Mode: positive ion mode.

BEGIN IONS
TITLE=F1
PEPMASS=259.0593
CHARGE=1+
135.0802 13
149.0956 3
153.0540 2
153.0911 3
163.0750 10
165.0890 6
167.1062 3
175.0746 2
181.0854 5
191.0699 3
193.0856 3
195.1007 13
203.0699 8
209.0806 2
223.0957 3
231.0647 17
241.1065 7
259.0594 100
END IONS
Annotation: Neutral losses: CO to 231.0647. By mass alone: 153.0540 C8H9O3+, 135.0802 C9H11O+. RT 2.0 min.

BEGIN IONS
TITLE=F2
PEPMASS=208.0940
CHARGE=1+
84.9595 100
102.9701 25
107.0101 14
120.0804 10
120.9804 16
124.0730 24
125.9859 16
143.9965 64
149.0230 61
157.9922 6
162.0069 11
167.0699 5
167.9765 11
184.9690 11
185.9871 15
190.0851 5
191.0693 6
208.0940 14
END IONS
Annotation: Tentative composition C9H15NNaO3+. This ion alone may not settle the call. Some main peaks are unassigned, so the spectrum may be mixed. RT 2.0 min.

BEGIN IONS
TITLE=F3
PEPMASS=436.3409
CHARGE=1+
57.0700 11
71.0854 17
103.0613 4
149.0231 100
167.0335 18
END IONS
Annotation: C26H46NO4+; most likely C26H42O4 as [M+NH4]+. No structure assigned. Class: Benzene and substituted derivatives. RT 2.0 min.
Chance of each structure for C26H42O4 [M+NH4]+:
  Dinonyl phthalate, CCCCCCCCCOC(=O)c1ccccc1C(=O)OCCCCCCCCC 11%
  Octyl decyl phthalate, CCCCCCCCCCOC(=O)c1ccccc1C(=O)OCCCCCCCC 5%
  1-O-heptyl 2-O-undecyl benzene-1,2-dicarboxylate, CCCCCCCCCCCOC(=O)c1ccccc1C(=O)OCCCCCCC 4%
  bis(2-ethylheptyl) benzene-1,2-dicarboxylate, CCCCCC(CC)COC(=O)c1ccccc1C(=O)OCC(CC)CCCCC 3%
  not listed 77%
Peak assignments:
  167.0335 C8H7O4+
  149.0231 C8H5O3+
  71.0854 C5H11+
  57.0700 C4H9+

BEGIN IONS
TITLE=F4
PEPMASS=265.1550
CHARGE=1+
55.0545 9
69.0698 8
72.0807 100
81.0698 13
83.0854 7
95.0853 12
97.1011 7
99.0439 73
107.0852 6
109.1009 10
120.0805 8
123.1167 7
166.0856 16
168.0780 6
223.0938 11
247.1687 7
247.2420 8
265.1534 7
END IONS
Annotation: [M+H]+ of C14H20N2O3; a weak lead is Valylphenylalanine, CC(C)C(N)C(=O)NC(Cc1ccccc1)C(=O)O or something close to it. Class: Carboxylic acids and derivatives. RT 2.0 min.
Chance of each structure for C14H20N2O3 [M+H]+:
  Valylphenylalanine, CC(C)C(N)C(=O)NC(Cc1ccccc1)C(=O)O 55%
  not listed 45%
Peak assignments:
  265.1534 precursor
  166.0856 C9H12NO2+ loss of C5H9NO
  123.1167 C9H15+
  120.0805 C8H10N+
  109.1009 C8H13+
  107.0852 C8H11+
  99.0439 C5H7O2+
  97.1011 C7H13+
  95.0853 C7H11+
  83.0854 C6H11+
  81.0698 C6H9+
  72.0807 C4H10N+
  69.0698 C5H9+
  55.0545 C4H7+

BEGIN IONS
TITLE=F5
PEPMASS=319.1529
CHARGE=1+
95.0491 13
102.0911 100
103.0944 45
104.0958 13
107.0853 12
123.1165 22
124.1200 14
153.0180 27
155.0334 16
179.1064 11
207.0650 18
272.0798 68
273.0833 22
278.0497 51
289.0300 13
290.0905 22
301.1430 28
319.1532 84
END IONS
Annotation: The ion is C18H23O5+. This scan alone may not settle the call. Some main peaks are unassigned, so the spectrum may be mixed. RT 2.0 min.

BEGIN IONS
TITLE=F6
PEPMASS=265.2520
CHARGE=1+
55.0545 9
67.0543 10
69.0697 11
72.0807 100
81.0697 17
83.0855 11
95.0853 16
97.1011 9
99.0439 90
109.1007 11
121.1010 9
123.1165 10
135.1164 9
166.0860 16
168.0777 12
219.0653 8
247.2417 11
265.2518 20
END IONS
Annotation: The ion is C18H33O+. Some main peaks are unassigned, so the spectrum may be mixed. RT 2.0 min.

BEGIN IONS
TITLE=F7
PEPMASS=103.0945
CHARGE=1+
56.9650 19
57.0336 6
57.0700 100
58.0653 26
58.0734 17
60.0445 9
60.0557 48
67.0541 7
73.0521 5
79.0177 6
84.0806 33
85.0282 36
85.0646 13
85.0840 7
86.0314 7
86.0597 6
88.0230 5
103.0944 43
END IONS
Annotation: The ion is C5H12NO+. What was isolated is the M+1 isotope of that ion. RT 2.0 min.

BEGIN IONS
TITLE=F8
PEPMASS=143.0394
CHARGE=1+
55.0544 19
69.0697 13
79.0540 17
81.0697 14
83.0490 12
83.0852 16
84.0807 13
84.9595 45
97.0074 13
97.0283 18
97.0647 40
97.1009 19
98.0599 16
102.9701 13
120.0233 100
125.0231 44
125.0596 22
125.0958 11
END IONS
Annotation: By mass alone: 98.0599 C5H8NO+, 97.0647 C6H9O+, 83.0490 C5H7O+, 81.0697 C6H9+, 79.0540 C6H7+, 69.0697 C5H9+. RT 2.0 min.

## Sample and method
Sample origin: Alternaria
MS platform: Q Exactive
Preparation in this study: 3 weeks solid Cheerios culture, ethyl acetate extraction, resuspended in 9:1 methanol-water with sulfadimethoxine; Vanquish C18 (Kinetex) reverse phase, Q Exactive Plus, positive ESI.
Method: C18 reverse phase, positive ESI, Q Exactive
Extract: ethyl acetate
Material: fungal culture extract
Time: 3 weeks
Project: Chemical and Genetic Fungal Diversity
